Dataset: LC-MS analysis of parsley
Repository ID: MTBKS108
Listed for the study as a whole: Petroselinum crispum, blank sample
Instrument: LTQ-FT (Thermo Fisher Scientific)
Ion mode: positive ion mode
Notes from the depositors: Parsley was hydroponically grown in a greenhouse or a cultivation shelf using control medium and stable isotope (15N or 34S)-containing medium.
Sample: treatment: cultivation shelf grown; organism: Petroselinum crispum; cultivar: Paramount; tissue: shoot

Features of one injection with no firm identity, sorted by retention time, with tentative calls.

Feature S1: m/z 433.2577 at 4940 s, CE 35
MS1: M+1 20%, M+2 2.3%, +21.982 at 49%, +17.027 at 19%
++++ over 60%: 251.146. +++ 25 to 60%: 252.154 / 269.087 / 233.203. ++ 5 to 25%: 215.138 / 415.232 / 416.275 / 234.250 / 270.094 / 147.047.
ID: Best ion formula, uncertain: C25H37O6+. A better scan would help confirm this. Much of the strong signal is not assigned to this ion.

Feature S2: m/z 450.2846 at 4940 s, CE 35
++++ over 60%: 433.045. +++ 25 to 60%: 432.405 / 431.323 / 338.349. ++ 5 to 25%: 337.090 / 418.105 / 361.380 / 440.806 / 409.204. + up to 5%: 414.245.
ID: Best ion formula, uncertain: C25H40NO6+. Another ion of the same compound would help confirm this. Much of the strong signal is not assigned to this ion. The spectrum may be mixed.

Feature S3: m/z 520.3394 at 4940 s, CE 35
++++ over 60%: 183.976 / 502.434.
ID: Tentatively the lipid LPC 18:2 (C26H51NO7P, [M]+). The spectrum may be mixed.

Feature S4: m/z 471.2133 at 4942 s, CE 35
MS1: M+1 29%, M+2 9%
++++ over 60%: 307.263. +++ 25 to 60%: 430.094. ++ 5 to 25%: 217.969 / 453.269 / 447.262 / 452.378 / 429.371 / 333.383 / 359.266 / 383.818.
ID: Best ion formula, uncertain: C25H36KO6+. Another ion of the same compound would help confirm this.

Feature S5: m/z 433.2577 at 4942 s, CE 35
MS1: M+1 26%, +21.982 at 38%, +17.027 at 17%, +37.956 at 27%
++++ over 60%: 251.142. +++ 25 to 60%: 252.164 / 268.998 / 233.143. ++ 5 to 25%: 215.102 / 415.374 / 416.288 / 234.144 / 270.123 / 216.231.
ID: Best ion formula, uncertain: C25H37O6+. A better scan would help confirm this. Much of the strong signal is not assigned to this ion.

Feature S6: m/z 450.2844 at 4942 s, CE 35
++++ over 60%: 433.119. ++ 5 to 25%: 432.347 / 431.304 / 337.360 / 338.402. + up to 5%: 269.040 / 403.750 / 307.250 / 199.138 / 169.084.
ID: Best ion formula, uncertain: C25H40NO6+. Another ion of the same compound would help confirm this. Much of the strong signal is not assigned to this ion. The spectrum may be mixed.

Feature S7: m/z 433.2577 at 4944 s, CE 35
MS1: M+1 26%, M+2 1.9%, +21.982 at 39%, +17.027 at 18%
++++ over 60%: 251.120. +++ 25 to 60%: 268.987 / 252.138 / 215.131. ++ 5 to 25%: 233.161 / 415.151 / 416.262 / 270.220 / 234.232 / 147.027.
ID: Best ion formula, uncertain: C25H37O6+. A better scan would help confirm this. Much of the strong signal is not assigned to this ion.

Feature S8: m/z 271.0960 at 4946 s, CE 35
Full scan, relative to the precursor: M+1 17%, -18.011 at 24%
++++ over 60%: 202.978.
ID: Best ion formula, uncertain: C16H15O4+. A better scan would help confirm this. Much of the strong signal is not assigned to this ion.

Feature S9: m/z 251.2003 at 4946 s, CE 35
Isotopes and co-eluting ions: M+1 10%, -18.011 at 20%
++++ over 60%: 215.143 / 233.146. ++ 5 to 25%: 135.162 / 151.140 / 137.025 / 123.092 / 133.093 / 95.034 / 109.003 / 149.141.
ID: Unassigned.

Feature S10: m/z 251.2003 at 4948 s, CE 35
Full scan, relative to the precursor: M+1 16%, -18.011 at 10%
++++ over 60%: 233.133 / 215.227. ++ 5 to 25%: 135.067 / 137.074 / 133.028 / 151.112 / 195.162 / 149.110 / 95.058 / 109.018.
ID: Low-mass fragments fit 151.112 C10H15O+.

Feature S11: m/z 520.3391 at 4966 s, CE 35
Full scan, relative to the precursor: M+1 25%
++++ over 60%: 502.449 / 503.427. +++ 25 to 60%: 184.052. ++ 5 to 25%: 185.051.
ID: Best ion formula, uncertain: C26H51NO7P+. Much of the strong signal is not assigned to this ion.

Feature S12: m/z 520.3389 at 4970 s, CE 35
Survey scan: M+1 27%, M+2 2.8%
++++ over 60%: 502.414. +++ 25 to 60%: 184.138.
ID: Best ion formula, uncertain: C26H51NO7P+. Much of the strong signal is not assigned to this ion.

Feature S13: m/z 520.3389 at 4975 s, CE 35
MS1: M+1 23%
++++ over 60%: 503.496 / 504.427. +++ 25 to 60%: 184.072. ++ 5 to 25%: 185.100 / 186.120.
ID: Best ion formula, uncertain: C26H51NO7P+. A better scan would help confirm this. Much of the strong signal is not assigned to this ion.

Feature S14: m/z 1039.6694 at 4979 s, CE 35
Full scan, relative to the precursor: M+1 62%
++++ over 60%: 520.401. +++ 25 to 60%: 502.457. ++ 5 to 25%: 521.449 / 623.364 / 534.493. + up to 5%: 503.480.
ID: Best ion formula, uncertain: C52H101N2O14P2+. Another ion of the same compound would help confirm this. Much of the strong signal is not assigned to this ion.

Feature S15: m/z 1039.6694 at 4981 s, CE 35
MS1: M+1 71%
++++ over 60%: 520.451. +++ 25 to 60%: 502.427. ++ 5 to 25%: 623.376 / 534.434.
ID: Best ion formula, uncertain: C52H101N2O14P2+. Another ion of the same compound would help confirm this. Much of the strong signal is not assigned to this ion.
